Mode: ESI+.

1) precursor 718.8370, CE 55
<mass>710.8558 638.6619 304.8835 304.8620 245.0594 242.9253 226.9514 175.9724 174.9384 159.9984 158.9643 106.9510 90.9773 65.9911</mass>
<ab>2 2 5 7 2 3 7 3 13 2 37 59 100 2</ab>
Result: Reads as salt cluster ion (C10H10O20Na10K+). Estimated probability 0.72. Elutes at 56 s.

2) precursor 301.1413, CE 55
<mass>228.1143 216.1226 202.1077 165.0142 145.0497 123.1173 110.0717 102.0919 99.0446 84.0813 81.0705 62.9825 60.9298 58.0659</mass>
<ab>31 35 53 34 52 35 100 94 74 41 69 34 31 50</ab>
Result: By mass alone: 123.1173 C9H15+, 110.0717 C5H8N3+, 102.0919 C5H12NO+, 99.0446 C5H7O2+, 84.0813 C5H10N+, 81.0705 C6H9+. Elutes at 57 s.

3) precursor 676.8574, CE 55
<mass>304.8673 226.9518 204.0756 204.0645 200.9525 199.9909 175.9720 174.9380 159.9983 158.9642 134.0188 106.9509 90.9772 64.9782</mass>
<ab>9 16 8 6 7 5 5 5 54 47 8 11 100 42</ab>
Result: Likely inorganic or metal-containing ion. Estimated probability 0.65. Elutes at 57 s.

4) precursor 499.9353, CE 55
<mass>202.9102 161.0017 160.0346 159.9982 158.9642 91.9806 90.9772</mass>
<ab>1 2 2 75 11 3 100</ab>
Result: Likely inorganic or metal-containing ion. Estimated probability 0.80. The spectrum may be mixed. Elutes at 57 s.

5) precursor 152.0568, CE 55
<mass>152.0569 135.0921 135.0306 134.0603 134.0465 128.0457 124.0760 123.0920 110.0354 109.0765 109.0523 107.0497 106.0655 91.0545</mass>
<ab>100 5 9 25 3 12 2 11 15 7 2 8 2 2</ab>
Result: The ion is C5H6N5O+. The spectrum may be mixed. Elutes at 58 s.

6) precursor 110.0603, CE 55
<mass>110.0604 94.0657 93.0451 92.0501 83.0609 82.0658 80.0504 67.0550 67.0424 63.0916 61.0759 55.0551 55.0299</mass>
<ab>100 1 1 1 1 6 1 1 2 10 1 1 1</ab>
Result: Ion C6H8NO+, likely [M+H]+ of C6H7NO; structure open. Elutes at 57 s.

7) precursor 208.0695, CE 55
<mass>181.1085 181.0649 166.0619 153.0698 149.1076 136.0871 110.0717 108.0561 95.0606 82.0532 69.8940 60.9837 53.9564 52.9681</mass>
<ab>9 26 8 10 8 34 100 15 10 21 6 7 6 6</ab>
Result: Formula candidates: C7H11N3NaO3+ 0.08. By mass alone: 136.0871 C7H10N3+, 110.0717 C5H8N3+, 108.0561 C5H6N3+, 95.0606 C5H7N2+. Elutes at 58 s.

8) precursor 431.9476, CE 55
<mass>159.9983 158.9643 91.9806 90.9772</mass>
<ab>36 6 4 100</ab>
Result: Likely inorganic or metal-containing ion. Estimated probability 0.80. The spectrum may be mixed. Elutes at 57 s.

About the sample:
Organism or sample type: Bacteroides thetaiotaomicron
Instrument: Thermo Q-Exactive HF
Treatment: 13C-labelled inulin tracer
Method: Fmoc-derivatization-LC-HRMS
Strain: ATCC 29148
Material: microbial cells
Time: 24 h
This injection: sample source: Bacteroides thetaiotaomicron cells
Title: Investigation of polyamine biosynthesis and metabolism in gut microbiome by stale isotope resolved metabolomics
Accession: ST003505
